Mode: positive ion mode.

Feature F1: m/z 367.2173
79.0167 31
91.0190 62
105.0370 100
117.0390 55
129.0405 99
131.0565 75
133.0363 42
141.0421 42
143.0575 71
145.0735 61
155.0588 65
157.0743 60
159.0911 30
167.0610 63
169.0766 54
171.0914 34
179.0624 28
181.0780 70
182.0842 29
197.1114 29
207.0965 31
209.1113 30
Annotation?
Low-mass fragments fit 171.0914 C11H11N2+, 159.0911 C10H11N2+. RT 4.0 min.

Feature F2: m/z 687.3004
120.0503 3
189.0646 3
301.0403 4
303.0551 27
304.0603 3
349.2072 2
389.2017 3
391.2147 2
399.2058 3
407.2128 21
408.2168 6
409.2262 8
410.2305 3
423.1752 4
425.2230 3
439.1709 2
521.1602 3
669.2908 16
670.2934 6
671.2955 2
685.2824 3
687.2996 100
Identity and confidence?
Likely formula C34H48O13 ([M+Na]+, ion C34H48NaO13+). RT 4.0 min.

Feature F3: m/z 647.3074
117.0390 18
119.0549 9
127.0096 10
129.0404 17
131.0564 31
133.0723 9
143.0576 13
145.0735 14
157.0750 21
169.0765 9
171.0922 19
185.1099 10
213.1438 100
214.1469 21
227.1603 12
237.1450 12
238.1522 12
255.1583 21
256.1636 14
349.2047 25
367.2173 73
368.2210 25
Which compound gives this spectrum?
Low-mass fragments fit 171.0922 C11H11N2+, 169.0765 C11H9N2+. RT 4.0 min.

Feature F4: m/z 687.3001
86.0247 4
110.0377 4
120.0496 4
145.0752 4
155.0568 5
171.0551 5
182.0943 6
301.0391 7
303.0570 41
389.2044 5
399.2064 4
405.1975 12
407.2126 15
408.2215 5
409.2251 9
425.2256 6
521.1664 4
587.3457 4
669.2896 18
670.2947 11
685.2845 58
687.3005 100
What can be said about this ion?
Ion formula probably C34H48NaO13+. This scan alone may not settle the call. RT 4.0 min.

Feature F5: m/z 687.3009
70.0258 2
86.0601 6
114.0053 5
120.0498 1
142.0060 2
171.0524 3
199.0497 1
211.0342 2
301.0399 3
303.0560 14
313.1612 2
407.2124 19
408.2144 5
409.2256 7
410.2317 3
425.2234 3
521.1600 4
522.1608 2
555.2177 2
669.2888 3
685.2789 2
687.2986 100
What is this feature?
Ion formula probably C34H48NaO13+. This scan alone may not settle the call. RT 4.1 min.

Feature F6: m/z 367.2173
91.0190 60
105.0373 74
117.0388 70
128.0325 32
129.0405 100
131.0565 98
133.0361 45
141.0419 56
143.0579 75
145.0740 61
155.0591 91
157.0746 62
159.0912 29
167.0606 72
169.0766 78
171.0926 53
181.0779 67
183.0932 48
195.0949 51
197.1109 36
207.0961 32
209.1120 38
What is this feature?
Low-mass fragments fit 169.0766 C11H9N2+, 159.0912 C10H11N2+. RT 4.2 min.

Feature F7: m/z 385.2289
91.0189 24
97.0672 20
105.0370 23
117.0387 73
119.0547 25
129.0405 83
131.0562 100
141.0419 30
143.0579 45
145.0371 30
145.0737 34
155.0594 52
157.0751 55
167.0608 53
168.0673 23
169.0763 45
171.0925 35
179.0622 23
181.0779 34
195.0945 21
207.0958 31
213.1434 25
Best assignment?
Low-mass fragments fit 167.0608 C11H7N2+. RT 4.2 min.

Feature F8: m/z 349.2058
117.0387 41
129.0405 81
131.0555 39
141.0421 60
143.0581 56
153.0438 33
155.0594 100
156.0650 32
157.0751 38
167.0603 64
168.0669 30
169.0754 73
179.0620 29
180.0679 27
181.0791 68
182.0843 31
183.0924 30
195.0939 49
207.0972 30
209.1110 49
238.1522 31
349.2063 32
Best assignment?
No annotation. RT 4.3 min.

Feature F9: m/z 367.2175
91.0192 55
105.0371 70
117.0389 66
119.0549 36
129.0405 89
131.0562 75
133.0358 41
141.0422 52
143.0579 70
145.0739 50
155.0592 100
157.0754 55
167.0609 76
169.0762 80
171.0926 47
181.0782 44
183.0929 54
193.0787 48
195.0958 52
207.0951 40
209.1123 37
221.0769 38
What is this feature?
Low-mass fragments fit 167.0609 C11H7N2+. RT 4.3 min.

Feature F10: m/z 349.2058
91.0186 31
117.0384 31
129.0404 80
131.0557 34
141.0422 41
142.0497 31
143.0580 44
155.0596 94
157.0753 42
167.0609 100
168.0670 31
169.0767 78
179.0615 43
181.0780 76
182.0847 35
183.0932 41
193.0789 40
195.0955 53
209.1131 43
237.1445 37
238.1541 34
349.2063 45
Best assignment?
Low-mass fragments fit 142.0497 C6H8NO3+. RT 4.3 min.

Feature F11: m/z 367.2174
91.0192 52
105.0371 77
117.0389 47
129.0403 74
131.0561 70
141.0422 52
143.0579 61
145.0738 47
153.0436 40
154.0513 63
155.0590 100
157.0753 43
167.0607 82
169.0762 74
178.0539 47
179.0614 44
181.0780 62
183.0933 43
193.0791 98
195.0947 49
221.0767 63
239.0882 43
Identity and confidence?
Low-mass fragments fit 167.0607 C11H7N2+. RT 4.3 min.

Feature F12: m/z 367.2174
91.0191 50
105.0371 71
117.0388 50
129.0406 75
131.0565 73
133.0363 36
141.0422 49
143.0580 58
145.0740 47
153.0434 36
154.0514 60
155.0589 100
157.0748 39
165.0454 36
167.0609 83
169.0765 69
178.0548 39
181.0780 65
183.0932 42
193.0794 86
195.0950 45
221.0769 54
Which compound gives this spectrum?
Low-mass fragments fit 169.0765 C11H9N2+, 167.0609 C11H7N2+. RT 4.3 min.

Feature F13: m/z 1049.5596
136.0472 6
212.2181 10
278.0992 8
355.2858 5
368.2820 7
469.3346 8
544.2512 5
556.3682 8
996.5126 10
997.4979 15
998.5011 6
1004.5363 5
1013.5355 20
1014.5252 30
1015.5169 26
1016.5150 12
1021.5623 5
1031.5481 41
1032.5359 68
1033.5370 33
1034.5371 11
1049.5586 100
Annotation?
Ion formula probably C54H73N12O10+. This scan alone may not settle the call. (p = 0.78). RT 4.3 min.
Peak assignments: 355.2858 C22H35N4+ | 1004.5363 C53H70N11O9+ loss of CH3NO | 1013.5355 C54H69N12O8+ loss of 2 H2O | 1015.5169 C53H67N12O9+ loss of CH6O | 1016.5150 C54H68N10O10+• | 1021.5623 C53H73N12O9+ loss of CO | 1031.5481 C54H71N12O9+ loss of H2O | 1049.5586 C54H73N12O10+ precursor

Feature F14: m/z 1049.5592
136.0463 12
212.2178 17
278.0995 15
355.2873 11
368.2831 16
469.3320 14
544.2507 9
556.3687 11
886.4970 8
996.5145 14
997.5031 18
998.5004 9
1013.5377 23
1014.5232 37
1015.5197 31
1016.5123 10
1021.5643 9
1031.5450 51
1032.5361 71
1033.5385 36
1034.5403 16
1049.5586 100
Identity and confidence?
Ion formula probably C54H73N12O10+. This scan alone may not settle the call. (p = 0.78). RT 4.4 min.
Peak assignments: 278.0995 C10H12N7O3+ | 355.2873 C24H37NO+• | 368.2831 C24H36N2O+• | 996.5145 C50H68N12O10+• | 997.5031 C53H65N12O8+ loss of CH8O2 | 998.5004 C54H66N10O9+• | 1013.5377 C54H69N12O8+ loss of 2 H2O | 1016.5123 C54H68N10O10+• | 1021.5643 C53H73N12O9+ loss of CO | 1031.5450 C54H71N12O9+ loss of H2O | 1033.5385 C54H71N11O10+• | 1049.5586 C54H73N12O10+ precursor

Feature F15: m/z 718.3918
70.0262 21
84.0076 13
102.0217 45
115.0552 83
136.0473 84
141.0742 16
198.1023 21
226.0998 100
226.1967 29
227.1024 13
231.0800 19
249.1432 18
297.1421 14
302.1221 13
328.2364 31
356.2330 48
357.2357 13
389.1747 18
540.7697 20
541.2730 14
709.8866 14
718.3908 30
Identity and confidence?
Low-mass fragments fit 84.0076 C3H2NO2+. RT 4.4 min.

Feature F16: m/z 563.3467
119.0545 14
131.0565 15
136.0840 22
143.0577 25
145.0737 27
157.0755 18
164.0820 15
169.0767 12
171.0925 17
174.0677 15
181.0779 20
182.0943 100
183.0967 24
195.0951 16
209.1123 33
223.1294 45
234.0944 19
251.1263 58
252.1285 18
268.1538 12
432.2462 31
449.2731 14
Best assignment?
Low-mass fragments fit 157.0755 C10H9N2+. RT 4.5 min.

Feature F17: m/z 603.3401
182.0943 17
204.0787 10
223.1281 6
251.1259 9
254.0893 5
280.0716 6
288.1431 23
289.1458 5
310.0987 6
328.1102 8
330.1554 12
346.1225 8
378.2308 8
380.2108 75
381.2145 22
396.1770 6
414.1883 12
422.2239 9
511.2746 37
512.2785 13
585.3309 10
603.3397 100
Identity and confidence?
Candidate ion formulas, none certain: C31H47N4O8+ 0.20. RT 4.5 min.

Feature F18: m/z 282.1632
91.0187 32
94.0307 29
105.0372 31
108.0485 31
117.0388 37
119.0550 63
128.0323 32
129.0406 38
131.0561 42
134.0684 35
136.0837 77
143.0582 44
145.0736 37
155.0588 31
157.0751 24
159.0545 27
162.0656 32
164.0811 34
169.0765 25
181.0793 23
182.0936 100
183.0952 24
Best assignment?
Unassigned. RT 4.5 min.

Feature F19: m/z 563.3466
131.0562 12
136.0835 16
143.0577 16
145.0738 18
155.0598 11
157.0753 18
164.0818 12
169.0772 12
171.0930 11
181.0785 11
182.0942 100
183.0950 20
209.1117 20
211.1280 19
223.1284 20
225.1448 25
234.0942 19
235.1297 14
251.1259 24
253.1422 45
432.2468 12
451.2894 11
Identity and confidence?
No confident match or formula. RT 4.5 min.

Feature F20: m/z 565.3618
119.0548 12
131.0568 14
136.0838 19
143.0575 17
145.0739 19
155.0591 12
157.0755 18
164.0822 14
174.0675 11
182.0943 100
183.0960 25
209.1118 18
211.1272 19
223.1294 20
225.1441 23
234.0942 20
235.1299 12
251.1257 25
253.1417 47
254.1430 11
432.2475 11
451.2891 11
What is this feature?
Low-mass fragments fit 157.0755 C10H9N2+. RT 4.6 min.

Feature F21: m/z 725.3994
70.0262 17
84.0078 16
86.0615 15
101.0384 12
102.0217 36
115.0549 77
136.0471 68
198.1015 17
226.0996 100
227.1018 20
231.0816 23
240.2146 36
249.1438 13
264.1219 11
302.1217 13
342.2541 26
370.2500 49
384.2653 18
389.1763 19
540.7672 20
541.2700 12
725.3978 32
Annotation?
Low-mass fragments fit 101.0384 C8H5+, 84.0078 C3H2NO2+. RT 4.6 min.

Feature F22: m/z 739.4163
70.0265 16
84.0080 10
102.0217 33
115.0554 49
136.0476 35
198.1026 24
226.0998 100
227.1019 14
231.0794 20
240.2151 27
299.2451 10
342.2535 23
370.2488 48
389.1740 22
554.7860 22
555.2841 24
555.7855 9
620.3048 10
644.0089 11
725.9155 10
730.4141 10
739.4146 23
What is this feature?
Low-mass fragments fit 84.0080 C3H2NO2+. RT 4.6 min.

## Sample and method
Study organism: Skin microbe isolates
Acquired on: impact HD
This injection: extract: SPE HLB, 100% MeOH elution; material: culture extract of skin isolate; setting: human skin isolate; medium: TSB
Title: Human Skin Microbiome Isolates
Accession: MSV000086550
